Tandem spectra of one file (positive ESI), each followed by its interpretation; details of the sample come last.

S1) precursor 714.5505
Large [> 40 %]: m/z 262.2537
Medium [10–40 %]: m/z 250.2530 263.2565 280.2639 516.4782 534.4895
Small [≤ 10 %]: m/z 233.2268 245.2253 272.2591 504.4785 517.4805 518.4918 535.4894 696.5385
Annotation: Tentatively the lipid HexCer 34:2;O3 (C40H75NO9, [M+H]+). It comes off at 9.9 min.
Peak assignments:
  m/z 696.5385 C40H74NO8+ (H2O lost)
  m/z 535.4894 C38H63O+
  m/z 534.4895 C34H64NO3+
  m/z 518.4918 C34H64NO2+
  m/z 516.4782 C34H62NO2+
  m/z 504.4785 C33H62NO2+
  m/z 280.2639 C18H34NO+
  m/z 272.2591 C16H34NO2+
  m/z 262.2537 C18H32N+
  m/z 250.2530 C17H32N+

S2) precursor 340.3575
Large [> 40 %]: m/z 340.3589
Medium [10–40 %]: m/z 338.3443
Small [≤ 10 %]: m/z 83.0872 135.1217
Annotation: The ion is C22H46NO+. This scan alone may not settle the call. It comes off at 10.0 min.

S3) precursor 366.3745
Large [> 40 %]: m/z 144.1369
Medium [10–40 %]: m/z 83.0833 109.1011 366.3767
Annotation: The ion is C24H48NO+. This scan alone may not settle the call. It comes off at 10.3 min.

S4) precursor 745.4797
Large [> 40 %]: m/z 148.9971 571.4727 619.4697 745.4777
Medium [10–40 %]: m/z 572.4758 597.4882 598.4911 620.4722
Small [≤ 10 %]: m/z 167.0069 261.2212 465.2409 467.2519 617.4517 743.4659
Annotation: Tentative composition C41H71NaO8P+. It comes off at 10.3 min.
Chance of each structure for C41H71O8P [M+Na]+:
  30% CCC=CCC=CCC=CCCCCCCCC(=O)OC(COC(=O)CCCCCCCC=CCC=CCCCCC)COP(=O)(O)OCC
  70% none of these
Peak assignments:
  m/z 745.4777 precursor
  m/z 597.4882 C39H65O4+
  m/z 571.4727 C37H63O4+
  m/z 467.2519 C23H41NaO6P+
  m/z 465.2409 C25H38O6P+
  m/z 261.2212 C18H29O+
  m/z 148.9971 C2H7NaO4P+

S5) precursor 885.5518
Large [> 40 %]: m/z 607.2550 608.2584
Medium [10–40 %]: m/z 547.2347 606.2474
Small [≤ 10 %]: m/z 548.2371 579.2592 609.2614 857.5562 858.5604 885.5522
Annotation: C55H73N4O6+; most likely C55H72N4O6 as [M+H]+. No structure assigned. Class: Tetrapyrroles and derivatives. It comes off at 10.5 min.
Chance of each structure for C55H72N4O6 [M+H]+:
  30% C=CC1=C(C)C2=NC1=CC1=NC(=C(CC)C1=CO)C=c1[nH]c3c(c1C)C(=O)C(C(=O)OC)C=3C1=NC(=C2)C(C)C1CCC(=O)OCC=C(C)CCCC(C)CCCC(C)CCCC(C)C
  7% C=CC1=C(C)C2=NC1=CC1=NC(=CC3=NC4=C(C5=NC(=C2)C(C)C5CCC(=O)OCC=C(C)CCCC(C)CCCC(C)CCCC(C)C)C(O)(C(=O)OC)C(=O)C4=C3C)C(CC)=C1C
  4% C=CC1=C2C=C3N=C(C=c4[nH]c5c(c4C)C(=O)C(C(=O)OC)C=5C4=NC(=CC(=N2)C1=CO)C(C)C4CCC(=O)OCC=C(C)CCCC(C)CCCC(C)CCCC(C)C)C(CC)=C3C
  59% none of these
Peak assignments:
  m/z 885.5522 precursor
  m/z 607.2550 C35H35N4O6+
  m/z 606.2474 C35H34N4O6+•
  m/z 547.2347 C33H31N4O4+

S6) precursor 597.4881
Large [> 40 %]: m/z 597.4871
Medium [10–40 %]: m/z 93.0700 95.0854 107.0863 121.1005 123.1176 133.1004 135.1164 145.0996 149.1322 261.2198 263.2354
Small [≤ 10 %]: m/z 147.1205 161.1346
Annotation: C39H65O4+; most likely C39H66O5 as [M+H-H2O]+. No structure assigned. It comes off at 10.5 min.
Peak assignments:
  m/z 597.4871 precursor
  m/z 149.1322 C11H17+
  m/z 135.1164 C10H15+
  m/z 133.1004 C10H13+
  m/z 123.1176 C9H15+
  m/z 121.1005 C9H13+
  m/z 107.0863 C8H11+
  m/z 95.0854 C7H11+
  m/z 93.0700 C7H9+

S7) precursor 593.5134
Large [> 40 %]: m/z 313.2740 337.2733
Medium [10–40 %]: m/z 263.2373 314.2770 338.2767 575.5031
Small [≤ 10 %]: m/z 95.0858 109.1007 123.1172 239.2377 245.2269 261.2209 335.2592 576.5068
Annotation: Tentative composition C37H69O5+. It comes off at 10.6 min.
Peak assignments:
  m/z 575.5031 C37H67O4+ (H2O lost)
  m/z 337.2733 C21H37O3+
  m/z 335.2592 C21H35O3+
  m/z 313.2740 C19H37O3+
  m/z 263.2373 C18H31O+
  m/z 261.2209 C18H29O+
  m/z 245.2269 C18H29+
  m/z 239.2377 C16H31O+
  m/z 123.1172 C9H15+
  m/z 109.1007 C8H13+
  m/z 95.0858 C7H11+

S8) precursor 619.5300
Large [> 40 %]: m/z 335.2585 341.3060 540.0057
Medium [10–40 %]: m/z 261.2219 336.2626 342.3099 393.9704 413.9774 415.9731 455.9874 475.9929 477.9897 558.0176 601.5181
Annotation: The ion is C39H71O5+. Much of the strong signal is not assigned to this ion. It comes off at 10.7 min.

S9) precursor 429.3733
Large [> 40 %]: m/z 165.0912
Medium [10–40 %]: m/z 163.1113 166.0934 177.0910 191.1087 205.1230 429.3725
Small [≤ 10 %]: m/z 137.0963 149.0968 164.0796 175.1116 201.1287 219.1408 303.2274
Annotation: C29H49O2+; most likely C29H48O2 as [M+H]+. No structure assigned. Class: Prenol lipids. It comes off at 10.7 min.
Chance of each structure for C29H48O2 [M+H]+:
  30% C=C(C)CCCC(C)CCCC(C)CCCC1(C)CCc2c(C)c(O)c(C)c(C)c2O1
  3% C=C(C)C(CCC(C)CCCC(C)C)CCC1(C)CCc2c(C)c(O)c(C)c(C)c2O1
  67% none of these
Peak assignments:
  m/z 429.3725 precursor
  m/z 205.1230 C13H17O2+
  m/z 177.0910 C11H13O2+
  m/z 175.1116 C12H15O+
  m/z 165.0912 C10H13O2+
  m/z 163.1113 C11H15O+
  m/z 149.0968 C10H13O+
  m/z 137.0963 C9H13O+

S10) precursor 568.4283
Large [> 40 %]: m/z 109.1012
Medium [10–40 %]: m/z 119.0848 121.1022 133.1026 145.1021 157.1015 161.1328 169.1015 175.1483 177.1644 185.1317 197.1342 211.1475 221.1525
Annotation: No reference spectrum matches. No formula scored well. Low-mass fragments fit 169.1015 C13H13+, 161.1328 C12H17+, 157.1015 C12H13+, 109.1012 C8H13+. It comes off at 10.8 min.

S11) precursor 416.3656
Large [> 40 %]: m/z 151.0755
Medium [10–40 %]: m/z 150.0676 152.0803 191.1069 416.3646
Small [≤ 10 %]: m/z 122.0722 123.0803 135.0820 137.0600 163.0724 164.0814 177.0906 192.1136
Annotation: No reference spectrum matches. Candidate ion formulas, none certain: C24H51NO2P+ (70% of fragment height). It comes off at 10.9 min.

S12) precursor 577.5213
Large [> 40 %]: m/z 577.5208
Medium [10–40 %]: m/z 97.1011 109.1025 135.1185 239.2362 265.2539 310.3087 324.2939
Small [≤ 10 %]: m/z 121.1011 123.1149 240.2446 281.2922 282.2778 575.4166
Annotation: Tentative composition C37H69O4+. It comes off at 11.0 min.

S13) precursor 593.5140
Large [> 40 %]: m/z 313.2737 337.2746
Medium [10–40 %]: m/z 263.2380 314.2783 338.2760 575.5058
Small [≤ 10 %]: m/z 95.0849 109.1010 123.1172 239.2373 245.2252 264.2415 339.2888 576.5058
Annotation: Tentative composition C37H69O5+. It comes off at 11.2 min.
Peak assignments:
  m/z 575.5058 C37H67O4+ (H2O lost)
  m/z 339.2888 C21H39O3+
  m/z 337.2746 C21H37O3+
  m/z 313.2737 C19H37O3+
  m/z 263.2380 C18H31O+
  m/z 239.2373 C16H31O+
  m/z 123.1172 C9H15+
  m/z 109.1010 C8H13+
  m/z 95.0849 C7H11+

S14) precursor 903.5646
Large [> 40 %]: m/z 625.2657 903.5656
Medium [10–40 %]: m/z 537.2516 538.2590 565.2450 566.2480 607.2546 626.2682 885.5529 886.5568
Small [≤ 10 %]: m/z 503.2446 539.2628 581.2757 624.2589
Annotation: [M+H]+ of C55H74N4O7; a weak lead is C=Cc1c(C)c2cc3nc(c4c5nc(cc6[nH]c(cc1[nH]2)c(C)c6CC)C(C)=C5C(=O)OC4(O)C(=O)OC)C(CCC(=O)OCC=C(C)CCCC(C)CCCC(C)CCCC(C)C)C3C or something close to it. This scan alone may not settle the call. It comes off at 11.3 min.
Chance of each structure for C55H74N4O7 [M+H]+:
  56% C=Cc1c(C)c2cc3nc(c4c5nc(cc6[nH]c(cc1[nH]2)c(C)c6CC)C(C)=C5C(=O)OC4(O)C(=O)OC)C(CCC(=O)OCC=C(C)CCCC(C)CCCC(C)CCCC(C)C)C3C
  44% none of these
Peak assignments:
  m/z 903.5656 precursor
  m/z 886.5568 C55H74N4O6+•
  m/z 885.5529 C55H73N4O6+ (H2O lost)
  m/z 625.2657 C35H37N4O7+
  m/z 624.2589 C35H36N4O7+•
  m/z 607.2546 C35H35N4O6+
  m/z 581.2757 C34H37N4O5+
  m/z 565.2450 C33H33N4O5+
  m/z 538.2590 C34H36NO5+

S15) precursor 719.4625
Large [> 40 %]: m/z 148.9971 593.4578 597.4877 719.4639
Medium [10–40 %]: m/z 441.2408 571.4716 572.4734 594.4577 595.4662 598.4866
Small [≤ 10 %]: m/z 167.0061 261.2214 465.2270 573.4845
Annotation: Tentative composition C39H69NaO8P+. It comes off at 11.3 min.
Chance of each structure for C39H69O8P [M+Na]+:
  30% CCC=CCC=CCC=CCCCCCCCC(=O)OC(COC(=O)CCCCCCCC=CCCCCCC)COP(=O)(O)OCC
  70% none of these
Peak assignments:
  m/z 719.4639 precursor
  m/z 597.4877 C37H66NaO4+
  m/z 573.4845 C35H66NaO4+
  m/z 441.2408 C23H38O6P+
  m/z 261.2214 C18H29O+
  m/z 148.9971 C2H7NaO4P+

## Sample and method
Source given for the study: food metagenome
Instrument: maXis
This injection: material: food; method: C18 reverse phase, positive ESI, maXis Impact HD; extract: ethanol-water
Project: GFOP - Food - Plate1-26;28
Keywords: Food, Global FoodOmics, GFOP, Beverage
Accession: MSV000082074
